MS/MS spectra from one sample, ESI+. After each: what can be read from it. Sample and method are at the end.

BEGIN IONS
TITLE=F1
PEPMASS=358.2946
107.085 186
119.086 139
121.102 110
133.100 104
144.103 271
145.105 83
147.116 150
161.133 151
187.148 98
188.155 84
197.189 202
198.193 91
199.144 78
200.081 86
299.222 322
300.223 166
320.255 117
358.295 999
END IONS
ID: The ion is C20H40NO4+. This scan alone may not settle the call. Estimated probability 0.92. Eluted at 8.0 min.
Peak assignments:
- m/z 107.085 C8H11+
- m/z 119.086 C9H11+
- m/z 121.102 C9H13+
- m/z 133.100 C10H13+
- m/z 144.103 C7H14NO2+
- m/z 147.116 C11H15+
- m/z 161.133 C12H17+
- m/z 187.148 C14H19+
- m/z 197.189 C13H25O+
- m/z 299.222 C17H31O4+ (C3H9N lost)
- m/z 358.295 C20H40NO4+ (precursor)

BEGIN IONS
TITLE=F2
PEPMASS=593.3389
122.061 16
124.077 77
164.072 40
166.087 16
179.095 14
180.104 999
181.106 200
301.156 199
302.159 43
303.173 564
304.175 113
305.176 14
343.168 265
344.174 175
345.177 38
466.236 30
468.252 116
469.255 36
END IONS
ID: The ion is C33H45N4O6+. Likely class: Tetrapyrroles and derivatives. Estimated probability 1.00. Eluted at 7.4 min.
Peak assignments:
- m/z 124.077 C7H10NO+
- m/z 344.174 C22H22N3O+

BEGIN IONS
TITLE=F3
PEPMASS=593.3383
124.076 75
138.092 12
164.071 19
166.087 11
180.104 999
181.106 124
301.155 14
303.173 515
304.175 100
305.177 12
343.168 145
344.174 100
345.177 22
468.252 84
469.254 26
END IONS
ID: The ion is C33H45N4O6+. Much of the strong signal is not assigned to this ion. Eluted at 7.4 min.

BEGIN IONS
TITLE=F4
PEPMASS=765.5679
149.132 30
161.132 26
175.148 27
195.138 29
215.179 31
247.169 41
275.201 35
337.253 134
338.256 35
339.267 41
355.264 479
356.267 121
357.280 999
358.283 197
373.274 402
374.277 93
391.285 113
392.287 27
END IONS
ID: Ion formula probably C48H77O7+. Estimated probability 0.76. Eluted at 7.7 min.
Peak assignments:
- m/z 247.169 C16H23O2+
- m/z 337.253 C24H33O+
- m/z 339.267 C24H35O+
- m/z 355.264 C24H35O2+
- m/z 357.280 C24H37O2+
- m/z 373.274 C24H37O3+
- m/z 391.285 C24H39O4+

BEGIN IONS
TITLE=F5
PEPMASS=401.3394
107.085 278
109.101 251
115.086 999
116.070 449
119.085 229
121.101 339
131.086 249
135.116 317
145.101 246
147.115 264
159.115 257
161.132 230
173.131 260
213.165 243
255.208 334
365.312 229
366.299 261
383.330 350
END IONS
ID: Ion formula probably C27H45O2+. Likely class: Steroids and steroid derivatives. Estimated probability 0.84. Eluted at 8.1 min.
Peak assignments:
- m/z 107.085 C8H11+
- m/z 109.101 C8H13+
- m/z 119.085 C9H11+
- m/z 121.101 C9H13+
- m/z 131.086 C10H11+
- m/z 135.116 C10H15+
- m/z 145.101 C11H13+
- m/z 147.115 C11H15+
- m/z 159.115 C12H15+
- m/z 161.132 C12H17+
- m/z 173.131 C13H17+
- m/z 213.165 C16H21+
- m/z 255.208 C19H27+
- m/z 383.330 C27H43O+ (H2O lost)

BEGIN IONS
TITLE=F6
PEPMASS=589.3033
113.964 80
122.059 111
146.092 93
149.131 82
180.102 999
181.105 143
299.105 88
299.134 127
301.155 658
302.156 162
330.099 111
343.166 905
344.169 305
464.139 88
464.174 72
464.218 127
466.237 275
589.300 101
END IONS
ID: C33H41N4O6+; most likely C33H40N4O6 as [M+H]+. No structure assigned. Likely class: Tetrapyrroles and derivatives. Estimated probability 0.89. Eluted at 7.6 min.
Peak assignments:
- m/z 122.059 C7H8NO+
- m/z 146.092 C5H12N3O2+
- m/z 149.131 C11H17+
- m/z 180.102 C10H14NO2+
- m/z 299.134 C12H19N4O5+
- m/z 330.099 C17H16NO6+
- m/z 589.300 C33H41N4O6+ (precursor)
Possible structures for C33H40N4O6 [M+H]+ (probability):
- C=CC1=C(C)C(Cc2[nH]c(Cc3[nH]c(CC4NC(=O)C(C)=C4C=C)c(C)c3CCC(=O)O)c(CCC(=O)O)c2C)NC1=O (0.21)
- not listed (0.79)

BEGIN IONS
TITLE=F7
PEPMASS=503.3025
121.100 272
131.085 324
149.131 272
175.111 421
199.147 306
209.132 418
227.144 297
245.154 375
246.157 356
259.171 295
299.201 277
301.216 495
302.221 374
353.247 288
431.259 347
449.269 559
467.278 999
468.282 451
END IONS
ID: Mass differences fit 2 H2O to 467.278, 3 H2O to 449.269. Tentative formulas, best first: C29H43O7+, score 0.38. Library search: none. Eluted at 7.8 min.

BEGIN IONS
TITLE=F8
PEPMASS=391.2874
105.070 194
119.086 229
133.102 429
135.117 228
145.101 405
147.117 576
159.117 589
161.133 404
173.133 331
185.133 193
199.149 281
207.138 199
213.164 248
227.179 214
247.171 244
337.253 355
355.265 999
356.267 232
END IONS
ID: The ion is C24H39O4+. Likely class: Steroids and steroid derivatives. This scan alone may not settle the call. Estimated probability 0.98. Eluted at 7.6 min.
Peak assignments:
- m/z 105.070 C8H9+
- m/z 119.086 C9H11+
- m/z 133.102 C10H13+
- m/z 135.117 C10H15+
- m/z 145.101 C11H13+
- m/z 147.117 C11H15+
- m/z 159.117 C12H15+
- m/z 161.133 C12H17+
- m/z 173.133 C13H17+
- m/z 185.133 C14H17+
- m/z 199.149 C15H19+
- m/z 207.138 C13H19O2+
- m/z 213.164 C16H21+
- m/z 227.179 C17H23+
- m/z 247.171 C16H23O2+
- m/z 337.253 C24H33O+ (3 H2O lost)
- m/z 355.265 C24H35O2+ (2 H2O lost)

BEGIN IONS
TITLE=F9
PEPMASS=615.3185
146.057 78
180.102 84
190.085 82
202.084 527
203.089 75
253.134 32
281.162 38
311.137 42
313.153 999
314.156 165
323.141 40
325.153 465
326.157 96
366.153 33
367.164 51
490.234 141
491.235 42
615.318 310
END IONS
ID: Likely Urobilinogen, CCC1=C(C)C(Cc2[nH]c(Cc3[nH]c(CC4NC(=O)C(C)=C4CC)c(C)c3CCC(=O)O)c(CCC(=O)O)c2C)NC1=O (C33H44N4O6, [M+Na]+). Likely class: Tetrapyrroles and derivatives. Estimated probability 0.71. Eluted at 7.4 min.
Peak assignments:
- m/z 180.102 C10H14NO2+
- m/z 615.318 C33H44N4NaO6+ (precursor)
Possible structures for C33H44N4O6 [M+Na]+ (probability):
- Urobilinogen, CCC1=C(C)C(Cc2[nH]c(Cc3[nH]c(CC4NC(=O)C(C)=C4CC)c(C)c3CCC(=O)O)c(CCC(=O)O)c2C)NC1=O (0.71)
- CCC1=C(C)C(Cc2[nH]c(Cc3[nH]c(CC4NC(=O)C(CC)=C4C)c(C)c3CCC(=O)O)c(CCC(=O)O)c2C)NC1=O (0.08)
- not listed (0.21)

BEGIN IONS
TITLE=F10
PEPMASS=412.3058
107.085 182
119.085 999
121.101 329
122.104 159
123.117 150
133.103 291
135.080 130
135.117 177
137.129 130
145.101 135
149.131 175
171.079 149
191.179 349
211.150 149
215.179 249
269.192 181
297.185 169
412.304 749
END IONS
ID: Ion formula probably C23H42NO5+. This scan alone may not settle the call. Estimated probability 0.80. Eluted at 8.0 min.
Peak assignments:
- m/z 107.085 C8H11+
- m/z 119.085 C9H11+
- m/z 121.101 C9H13+
- m/z 123.117 C9H15+
- m/z 135.080 C9H11O+
- m/z 135.117 C10H15+
- m/z 145.101 C11H13+
- m/z 149.131 C11H17+
- m/z 171.079 C12H11O+
- m/z 191.179 C14H23+
- m/z 211.150 C16H19+
- m/z 215.179 C16H23+
- m/z 412.304 C23H42NO5+ (precursor)

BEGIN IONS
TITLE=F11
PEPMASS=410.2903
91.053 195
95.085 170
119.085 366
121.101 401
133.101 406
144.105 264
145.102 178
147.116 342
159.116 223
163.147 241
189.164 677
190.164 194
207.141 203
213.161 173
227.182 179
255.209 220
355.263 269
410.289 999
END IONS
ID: Ion formula probably C23H40NO5+. This scan alone may not settle the call. Estimated probability 0.73. Eluted at 7.6 min.
Peak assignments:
- m/z 91.053 C7H7+
- m/z 95.085 C7H11+
- m/z 119.085 C9H11+
- m/z 121.101 C9H13+
- m/z 133.101 C10H13+
- m/z 145.102 C11H13+
- m/z 147.116 C11H15+
- m/z 159.116 C12H15+
- m/z 163.147 C12H19+
- m/z 189.164 C14H21+
- m/z 213.161 C16H21+
- m/z 410.289 C23H40NO5+ (precursor)

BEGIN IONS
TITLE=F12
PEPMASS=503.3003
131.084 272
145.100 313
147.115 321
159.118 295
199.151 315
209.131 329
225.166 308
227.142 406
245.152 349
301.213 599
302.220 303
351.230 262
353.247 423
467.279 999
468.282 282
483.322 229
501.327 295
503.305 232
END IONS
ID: Ion formula probably C29H43O7+. Estimated probability 0.52. Eluted at 8.0 min.
Peak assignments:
- m/z 131.084 C10H11+
- m/z 145.100 C11H13+
- m/z 147.115 C11H15+
- m/z 159.118 C12H15+
- m/z 209.131 C16H17+
- m/z 225.166 C17H21+
- m/z 227.142 C16H19O+
- m/z 245.152 C16H21O2+
- m/z 301.213 C20H29O2+
- m/z 351.230 C24H31O2+
- m/z 353.247 C24H33O2+
- m/z 467.279 C29H39O5+ (2 H2O lost)
- m/z 503.305 C29H43O7+ (precursor)

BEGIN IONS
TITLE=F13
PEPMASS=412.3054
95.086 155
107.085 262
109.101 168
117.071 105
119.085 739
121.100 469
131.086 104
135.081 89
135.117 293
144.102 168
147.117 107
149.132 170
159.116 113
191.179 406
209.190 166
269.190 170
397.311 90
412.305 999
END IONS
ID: Ion formula probably C23H42NO5+. This scan alone may not settle the call. Estimated probability 0.80. Eluted at 8.0 min.
Peak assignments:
- m/z 95.086 C7H11+
- m/z 107.085 C8H11+
- m/z 109.101 C8H13+
- m/z 117.071 C9H9+
- m/z 119.085 C9H11+
- m/z 121.100 C9H13+
- m/z 131.086 C10H11+
- m/z 135.081 C9H11O+
- m/z 135.117 C10H15+
- m/z 144.102 C7H14NO2+
- m/z 147.117 C11H15+
- m/z 149.132 C11H17+
- m/z 159.116 C12H15+
- m/z 191.179 C14H23+
- m/z 209.190 C14H25O+
- m/z 412.305 C23H42NO5+ (precursor)

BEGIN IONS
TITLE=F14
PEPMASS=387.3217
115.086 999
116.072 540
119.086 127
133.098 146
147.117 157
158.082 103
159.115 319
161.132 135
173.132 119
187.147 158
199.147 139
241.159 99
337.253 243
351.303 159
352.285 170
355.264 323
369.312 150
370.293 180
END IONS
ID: Ion formula probably C21H43N2O4+. Estimated probability 0.65. Eluted at 7.8 min.
Peak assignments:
- m/z 115.086 C5H11N2O+
- m/z 116.072 C5H10NO2+
- m/z 119.086 C9H11+
- m/z 133.098 C5H13N2O2+
- m/z 147.117 C11H15+
- m/z 158.082 C7H12NO3+
- m/z 159.115 C12H15+
- m/z 161.132 C12H17+
- m/z 173.132 C13H17+
- m/z 187.147 C14H19+
- m/z 199.147 C15H19+
- m/z 351.303 C21H39N2O2+ (2 H2O lost)
- m/z 352.285 C21H38NO3+ (H2O + NH3 lost)
- m/z 369.312 C21H41N2O3+ (H2O lost)
- m/z 370.293 C21H40NO4+ (NH3 lost)
Possible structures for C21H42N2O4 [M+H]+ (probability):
- 3-hydroxyhexadecanoyl ornithine, CCCCCCCCCCCCCC(O)CC(=O)NC(CCCN)C(=O)O (0.15)
- not listed (0.85)

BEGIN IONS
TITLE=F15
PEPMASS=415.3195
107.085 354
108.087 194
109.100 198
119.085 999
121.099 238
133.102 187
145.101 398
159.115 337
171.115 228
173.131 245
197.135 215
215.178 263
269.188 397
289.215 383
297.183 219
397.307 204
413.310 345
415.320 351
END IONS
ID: Ion formula probably C27H43O3+. Likely class: Steroids and steroid derivatives. Estimated probability 0.85. Eluted at 8.0 min.
Peak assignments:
- m/z 107.085 C8H11+
- m/z 109.100 C8H13+
- m/z 119.085 C9H11+
- m/z 121.099 C9H13+
- m/z 133.102 C10H13+
- m/z 145.101 C11H13+
- m/z 159.115 C12H15+
- m/z 171.115 C13H15+
- m/z 173.131 C13H17+
- m/z 215.178 C16H23+
- m/z 269.188 C19H25O+
- m/z 289.215 C19H29O2+
- m/z 397.307 C27H41O2+ (H2O lost)
- m/z 415.320 C27H43O3+ (precursor)

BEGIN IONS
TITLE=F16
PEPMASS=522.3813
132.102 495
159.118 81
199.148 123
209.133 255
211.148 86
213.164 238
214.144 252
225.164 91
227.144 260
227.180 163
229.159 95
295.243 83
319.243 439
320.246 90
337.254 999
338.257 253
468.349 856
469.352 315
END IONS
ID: The ion is C30H52NO6+. Likely class: Steroids and steroid derivatives. Estimated probability 0.99. Eluted at 7.6 min.
Peak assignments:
- m/z 132.102 C6H14NO2+
- m/z 159.118 C12H15+
- m/z 199.148 C15H19+
- m/z 209.133 C16H17+
- m/z 211.148 C16H19+
- m/z 213.164 C16H21+
- m/z 214.144 C11H20NO3+
- m/z 225.164 C17H21+
- m/z 227.144 C16H19O+
- m/z 227.180 C17H23+
- m/z 229.159 C16H21O+
- m/z 468.349 C30H46NO3+ (3 H2O lost)

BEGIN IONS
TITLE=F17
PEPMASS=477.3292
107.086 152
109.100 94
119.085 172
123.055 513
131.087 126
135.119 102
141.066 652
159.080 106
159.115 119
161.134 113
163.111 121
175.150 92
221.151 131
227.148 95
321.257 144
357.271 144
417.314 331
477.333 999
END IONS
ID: Ion formula probably C27H45N2O5+. This scan alone may not settle the call. Estimated probability 0.74. Eluted at 7.8 min.
Peak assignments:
- m/z 107.086 C8H11+
- m/z 109.100 C8H13+
- m/z 119.085 C9H11+
- m/z 123.055 C6H7N2O+
- m/z 131.087 C10H11+
- m/z 141.066 C6H9N2O2+
- m/z 159.080 C11H11O+
- m/z 159.115 C12H15+
- m/z 161.134 C12H17+
- m/z 163.111 C11H15O+
- m/z 321.257 C24H33+
- m/z 357.271 C19H37N2O4+
- m/z 417.314 C25H41N2O3+ (C2H4O2 lost)
- m/z 477.333 C27H45N2O5+ (precursor)

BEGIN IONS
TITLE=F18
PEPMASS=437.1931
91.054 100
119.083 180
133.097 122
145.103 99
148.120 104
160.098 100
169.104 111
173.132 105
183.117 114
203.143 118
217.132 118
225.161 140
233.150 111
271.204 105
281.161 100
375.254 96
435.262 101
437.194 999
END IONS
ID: Ion formula probably C24H30NaO6+. This scan alone may not settle the call. Eluted at 8.0 min.

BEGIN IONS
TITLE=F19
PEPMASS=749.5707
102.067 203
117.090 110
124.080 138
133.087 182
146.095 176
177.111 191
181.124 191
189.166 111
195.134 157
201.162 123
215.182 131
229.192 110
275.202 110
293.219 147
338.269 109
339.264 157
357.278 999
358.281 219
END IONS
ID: Ion formula probably C48H77O6+. This scan alone may not settle the call. Estimated probability 0.77. Eluted at 8.3 min.
Peak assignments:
- m/z 117.090 C6H13O2+
- m/z 181.124 C11H17O2+
- m/z 189.166 C14H21+
- m/z 201.162 C15H21+
- m/z 229.192 C17H25+
- m/z 275.202 C18H27O2+
- m/z 339.264 C24H35O+
- m/z 357.278 C24H37O2+

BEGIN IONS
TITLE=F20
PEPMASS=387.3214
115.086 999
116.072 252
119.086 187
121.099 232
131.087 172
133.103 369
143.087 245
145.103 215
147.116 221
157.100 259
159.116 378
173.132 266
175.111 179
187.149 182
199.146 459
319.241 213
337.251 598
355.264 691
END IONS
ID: Ion formula probably C26H43O2+. This scan alone may not settle the call. Estimated probability 0.70. Eluted at 7.8 min.
Peak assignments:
- m/z 119.086 C9H11+
- m/z 131.087 C10H11+
- m/z 133.103 C10H13+
- m/z 143.087 C11H11+
- m/z 145.103 C11H13+
- m/z 147.116 C11H15+
- m/z 157.100 C12H13+
- m/z 159.116 C12H15+
- m/z 173.132 C13H17+
- m/z 175.111 C12H15O+
- m/z 187.149 C14H19+
- m/z 199.146 C15H19+
Possible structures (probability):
- CC(O)C(O)CCC(C)C1CCC2C3C(O)CC4CC(O)CCC4(C)C3CCC12C as [M+H-2H2O]+ (in silico) (0.04)
- CC(=O)C(C)CC(C)C1CCC2C3C(O)CC4CC(O)CCC4(C)C3CCC12C as [M+H-H2O]+ (0.03)
- CC(CCC(O)CCO)C1CCC2C3C(O)CC4CC(O)CCC4(C)C3CCC12C as [M+H-2H2O]+ (in silico) (0.03)
- not listed (0.90)

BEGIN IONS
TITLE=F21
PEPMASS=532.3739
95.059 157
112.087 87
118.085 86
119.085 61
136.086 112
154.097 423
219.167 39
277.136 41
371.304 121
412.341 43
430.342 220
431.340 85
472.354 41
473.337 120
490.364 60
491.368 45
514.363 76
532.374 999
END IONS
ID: Ion formula probably C30H50N3O5+. Estimated probability 0.52. Eluted at 8.0 min.
Peak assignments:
- m/z 95.059 C5H7N2+
- m/z 112.087 C5H10N3+
- m/z 118.085 C5H12NO2+
- m/z 119.085 C9H11+
- m/z 136.086 C7H10N3+
- m/z 154.097 C7H12N3O+
- m/z 219.167 C10H23N2O3+
- m/z 371.304 C24H39N2O+
- m/z 412.341 C24H46NO4+
- m/z 430.342 C26H44N3O2+
- m/z 472.354 C28H46N3O3+ (C2H4O2 lost)
- m/z 473.337 C28H45N2O4+ (C2H5NO lost)
- m/z 490.364 C28H48N3O4+ (C2H2O lost)
- m/z 514.363 C30H48N3O4+ (H2O lost)
- m/z 532.374 C30H50N3O5+ (precursor)

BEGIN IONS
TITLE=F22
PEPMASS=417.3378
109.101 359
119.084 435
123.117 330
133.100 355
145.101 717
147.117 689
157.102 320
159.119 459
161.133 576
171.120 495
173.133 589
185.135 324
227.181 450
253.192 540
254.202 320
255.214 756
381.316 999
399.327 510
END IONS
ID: [M+H-2H2O]+ of C27H48O5; a weak lead is Latimerol, CC(CCCC(CO)CO)C1CCC2C3C(O)CC4CC(O)CCC4(C)C3CC(O)C12C or something close to it. Estimated probability 0.57. Eluted at 7.3 min.
Peak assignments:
- m/z 109.101 C8H13+
- m/z 119.084 C9H11+
- m/z 123.117 C9H15+
- m/z 133.100 C10H13+
- m/z 145.101 C11H13+
- m/z 147.117 C11H15+
- m/z 157.102 C12H13+
- m/z 161.133 C12H17+
- m/z 173.133 C13H17+
- m/z 227.181 C17H23+
- m/z 381.316 C27H41O+ (2 H2O lost)
- m/z 399.327 C27H43O2+ (H2O lost)

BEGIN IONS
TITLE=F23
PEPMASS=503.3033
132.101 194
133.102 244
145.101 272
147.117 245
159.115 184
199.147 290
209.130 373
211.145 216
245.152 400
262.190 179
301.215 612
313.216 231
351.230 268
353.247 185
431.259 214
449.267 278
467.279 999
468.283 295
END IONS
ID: Mass differences fit 2 H2O to 467.279, 3 H2O to 449.267. No confident formula. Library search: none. Eluted at 8.0 min.

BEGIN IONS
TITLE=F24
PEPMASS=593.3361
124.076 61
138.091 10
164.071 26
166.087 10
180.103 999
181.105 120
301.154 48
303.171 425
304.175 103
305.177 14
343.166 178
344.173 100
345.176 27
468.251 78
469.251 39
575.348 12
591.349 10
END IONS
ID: [M+H]+ of C33H44N4O6; best candidate, uncertain: Urobilinogen, CCC1=C(C)C(Cc2[nH]c(Cc3[nH]c(CC4NC(=O)C(C)=C4CC)c(C)c3CCC(=O)O)c(CCC(=O)O)c2C)NC1=O. Likely class: Tetrapyrroles and derivatives. Estimated probability 0.65. Eluted at 7.3 min.
Peak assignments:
- m/z 124.076 C7H10NO+
- m/z 180.103 C10H14NO2+
- m/z 301.154 C17H21N2O3+
- m/z 344.173 C22H22N3O+
Possible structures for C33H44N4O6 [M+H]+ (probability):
- Urobilinogen, CCC1=C(C)C(Cc2[nH]c(Cc3[nH]c(CC4NC(=O)C(C)=C4CC)c(C)c3CCC(=O)O)c(CCC(=O)O)c2C)NC1=O (0.65)
- CCC1=C(C)C(Cc2[nH]c(Cc3[nH]c(CC4NC(=O)C(CC)=C4C)c(C)c3CCC(=O)O)c(CCC(=O)O)c2C)NC1=O (0.06)
- not listed (0.29)

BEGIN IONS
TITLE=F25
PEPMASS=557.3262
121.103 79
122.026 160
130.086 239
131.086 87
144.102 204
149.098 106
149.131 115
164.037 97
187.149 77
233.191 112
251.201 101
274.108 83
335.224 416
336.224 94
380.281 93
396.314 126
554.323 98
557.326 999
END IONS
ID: By mass alone: 121.103 C9H13+. No confident formula. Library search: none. Eluted at 7.6 min.

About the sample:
Listed for the study as a whole: Homo sapiens, Rattus norvegicus
Acquired on: maXis
Preparation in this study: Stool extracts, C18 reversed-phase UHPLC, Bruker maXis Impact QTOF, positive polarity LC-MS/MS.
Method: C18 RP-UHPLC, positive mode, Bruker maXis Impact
Material: stool
Title: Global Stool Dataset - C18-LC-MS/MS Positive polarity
Keywords: Stool
